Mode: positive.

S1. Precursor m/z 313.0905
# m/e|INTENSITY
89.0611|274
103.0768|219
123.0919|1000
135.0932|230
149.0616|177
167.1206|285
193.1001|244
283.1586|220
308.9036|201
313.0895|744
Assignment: By mass alone: 123.0919 C7H11N2+. No confident formula. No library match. RT 1.3 min.

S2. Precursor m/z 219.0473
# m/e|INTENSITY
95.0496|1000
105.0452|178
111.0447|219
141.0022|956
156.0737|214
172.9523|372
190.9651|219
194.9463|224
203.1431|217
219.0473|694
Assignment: Fragments: 111.0447 C6H7O2+, 95.0496 C6H7O+. Diphenylsulfone, O=S(=O)(c1ccccc1)c1ccccc1 or a close isomer (C12H10O2S, [M+H]+). RT 1.4 min.

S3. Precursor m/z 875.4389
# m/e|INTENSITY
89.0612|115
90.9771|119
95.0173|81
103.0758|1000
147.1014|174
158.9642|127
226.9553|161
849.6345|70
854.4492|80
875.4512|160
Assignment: Main product ions: 147.1014 C7H15O3+, 103.0758 C5H11O2+. Best ion formula, uncertain: C44H68NaO16+. RT 10.8 min.

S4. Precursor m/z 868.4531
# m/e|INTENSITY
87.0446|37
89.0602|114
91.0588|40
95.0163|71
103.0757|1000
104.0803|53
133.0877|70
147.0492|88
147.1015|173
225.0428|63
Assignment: By mass alone: 103.0757 C5H11O2+, 89.0602 C4H9O2+. No confident formula. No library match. RT 10.7 min.

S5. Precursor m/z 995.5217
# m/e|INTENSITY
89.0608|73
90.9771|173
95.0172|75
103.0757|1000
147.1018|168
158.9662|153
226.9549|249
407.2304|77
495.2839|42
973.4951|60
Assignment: By mass alone: 103.0757 C5H11O2+, 89.0608 C4H9O2+. No confident formula. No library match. RT 10.8 min.

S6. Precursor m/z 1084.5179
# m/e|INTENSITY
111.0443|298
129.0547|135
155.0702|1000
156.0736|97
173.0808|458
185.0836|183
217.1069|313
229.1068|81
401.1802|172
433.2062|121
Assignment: By mass alone: 111.0443 C6H7O2+. No confident formula. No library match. RT 5.6 min.

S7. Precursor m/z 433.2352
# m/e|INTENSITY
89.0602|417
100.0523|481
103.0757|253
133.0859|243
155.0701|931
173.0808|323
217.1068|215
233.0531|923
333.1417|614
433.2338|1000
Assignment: By mass alone: 103.0757 C5H11O2+, 89.0602 C4H9O2+. No confident formula. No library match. RT 3.8 min.

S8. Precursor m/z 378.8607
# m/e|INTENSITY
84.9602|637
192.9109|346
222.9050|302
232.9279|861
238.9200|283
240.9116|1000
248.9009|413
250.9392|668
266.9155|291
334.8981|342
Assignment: Likely inorganic or metal-containing ion. RT 11.1 min.

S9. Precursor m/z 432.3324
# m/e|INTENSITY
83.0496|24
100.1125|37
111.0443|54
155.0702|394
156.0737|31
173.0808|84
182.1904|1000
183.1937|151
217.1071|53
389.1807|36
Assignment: Best ion formula, uncertain: C23H46NO6+. The call may need more than this one scan. RT 2.6 min.

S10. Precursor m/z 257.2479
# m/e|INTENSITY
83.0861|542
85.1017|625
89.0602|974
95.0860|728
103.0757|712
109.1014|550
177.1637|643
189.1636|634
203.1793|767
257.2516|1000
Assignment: By mass alone: 103.0757 C5H11O2+, 89.0602 C4H9O2+, 85.1017 C6H13+, 83.0861 C6H11+. No confident formula. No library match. RT 8.2 min.

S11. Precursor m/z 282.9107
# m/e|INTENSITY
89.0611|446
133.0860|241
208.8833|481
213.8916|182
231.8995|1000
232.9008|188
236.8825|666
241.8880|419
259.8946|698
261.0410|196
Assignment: Likely inorganic or metal-containing ion. RT 0.3 min.

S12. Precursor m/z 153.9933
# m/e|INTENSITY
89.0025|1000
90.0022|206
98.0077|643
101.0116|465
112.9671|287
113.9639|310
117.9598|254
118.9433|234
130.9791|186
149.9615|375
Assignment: Likely inorganic or metal-containing ion. RT 10.9 min.

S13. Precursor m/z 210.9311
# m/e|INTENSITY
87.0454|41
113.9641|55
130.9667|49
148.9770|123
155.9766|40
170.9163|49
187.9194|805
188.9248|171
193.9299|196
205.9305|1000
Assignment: Likely inorganic or metal-containing ion. RT 0.3 min.

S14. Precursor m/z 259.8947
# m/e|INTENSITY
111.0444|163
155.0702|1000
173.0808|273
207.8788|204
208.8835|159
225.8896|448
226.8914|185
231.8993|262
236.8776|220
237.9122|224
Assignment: Likely inorganic or metal-containing ion. RT 0.2 min.

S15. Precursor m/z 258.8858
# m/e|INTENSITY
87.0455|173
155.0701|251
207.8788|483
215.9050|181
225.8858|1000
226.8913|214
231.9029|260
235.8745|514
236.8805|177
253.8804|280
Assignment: Likely inorganic or metal-containing ion. RT 0.3 min.

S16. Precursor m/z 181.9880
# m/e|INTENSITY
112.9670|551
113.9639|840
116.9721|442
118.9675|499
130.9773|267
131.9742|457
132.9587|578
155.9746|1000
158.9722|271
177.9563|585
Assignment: Likely inorganic or metal-containing ion. RT 11.0 min.

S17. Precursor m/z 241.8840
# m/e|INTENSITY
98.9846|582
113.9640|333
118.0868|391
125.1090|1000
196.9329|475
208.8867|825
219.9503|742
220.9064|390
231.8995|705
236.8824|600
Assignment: Likely inorganic or metal-containing ion. RT 0.3 min.

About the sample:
Source: Homo sapiens
Instrument: Q Exactive
Study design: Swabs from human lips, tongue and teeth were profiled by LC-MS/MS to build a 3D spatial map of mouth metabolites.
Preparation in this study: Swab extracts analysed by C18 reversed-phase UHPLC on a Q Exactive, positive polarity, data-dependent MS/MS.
Method: C18 RP-UHPLC, Q Exactive, positive mode
Material: mouth swab
Title: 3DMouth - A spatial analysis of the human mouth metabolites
Keywords: Human, Swab, Mouth, Teeth
MassIVE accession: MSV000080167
